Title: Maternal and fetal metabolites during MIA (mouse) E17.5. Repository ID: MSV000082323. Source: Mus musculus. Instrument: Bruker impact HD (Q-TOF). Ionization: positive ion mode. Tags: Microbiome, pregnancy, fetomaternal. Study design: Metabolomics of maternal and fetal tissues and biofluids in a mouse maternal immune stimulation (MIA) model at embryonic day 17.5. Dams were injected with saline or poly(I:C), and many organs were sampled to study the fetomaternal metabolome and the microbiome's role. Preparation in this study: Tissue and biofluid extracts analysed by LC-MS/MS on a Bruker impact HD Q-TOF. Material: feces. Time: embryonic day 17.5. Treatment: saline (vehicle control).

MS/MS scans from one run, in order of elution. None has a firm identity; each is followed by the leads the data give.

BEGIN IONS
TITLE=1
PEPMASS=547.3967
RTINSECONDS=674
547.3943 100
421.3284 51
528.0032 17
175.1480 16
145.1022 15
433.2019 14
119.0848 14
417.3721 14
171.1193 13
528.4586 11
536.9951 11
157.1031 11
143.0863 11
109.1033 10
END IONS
Tentative composition C33H55O6+.

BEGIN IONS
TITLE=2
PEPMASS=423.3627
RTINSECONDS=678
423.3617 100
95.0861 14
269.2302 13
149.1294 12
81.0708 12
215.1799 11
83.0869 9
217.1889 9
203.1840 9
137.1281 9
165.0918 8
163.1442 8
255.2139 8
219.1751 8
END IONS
The ion is C30H47O+. This scan alone may not settle the call.

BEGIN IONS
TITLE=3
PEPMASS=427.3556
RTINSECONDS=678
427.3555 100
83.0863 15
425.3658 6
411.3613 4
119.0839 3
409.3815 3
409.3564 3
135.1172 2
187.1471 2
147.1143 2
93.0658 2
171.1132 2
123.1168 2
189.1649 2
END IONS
Tentative composition C29H47O2+.

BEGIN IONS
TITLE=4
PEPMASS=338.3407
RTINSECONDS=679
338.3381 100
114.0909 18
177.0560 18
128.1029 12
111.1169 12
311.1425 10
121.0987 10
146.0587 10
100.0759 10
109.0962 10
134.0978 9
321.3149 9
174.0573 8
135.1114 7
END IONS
Tentative composition C22H44NO+.

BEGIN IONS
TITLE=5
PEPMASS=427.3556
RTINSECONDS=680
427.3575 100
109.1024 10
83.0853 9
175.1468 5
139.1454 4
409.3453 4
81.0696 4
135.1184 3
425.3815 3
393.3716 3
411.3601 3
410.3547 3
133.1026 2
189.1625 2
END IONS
The ion is C29H47O2+.

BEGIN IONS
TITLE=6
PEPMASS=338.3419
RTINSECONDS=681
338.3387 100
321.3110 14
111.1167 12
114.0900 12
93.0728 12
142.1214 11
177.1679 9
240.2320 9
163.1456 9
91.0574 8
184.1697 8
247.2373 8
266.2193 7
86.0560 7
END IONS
Tentative composition C22H44NO+.

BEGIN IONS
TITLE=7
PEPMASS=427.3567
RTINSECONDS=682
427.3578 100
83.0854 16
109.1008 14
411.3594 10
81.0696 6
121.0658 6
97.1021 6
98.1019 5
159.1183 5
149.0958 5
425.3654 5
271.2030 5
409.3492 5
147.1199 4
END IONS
The ion is C29H47O2+.

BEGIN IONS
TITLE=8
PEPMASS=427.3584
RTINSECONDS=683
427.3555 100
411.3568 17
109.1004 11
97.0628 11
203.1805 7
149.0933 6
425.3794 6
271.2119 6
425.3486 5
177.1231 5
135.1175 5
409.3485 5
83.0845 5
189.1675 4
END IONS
The ion is C29H47O2+. This scan alone may not settle the call.
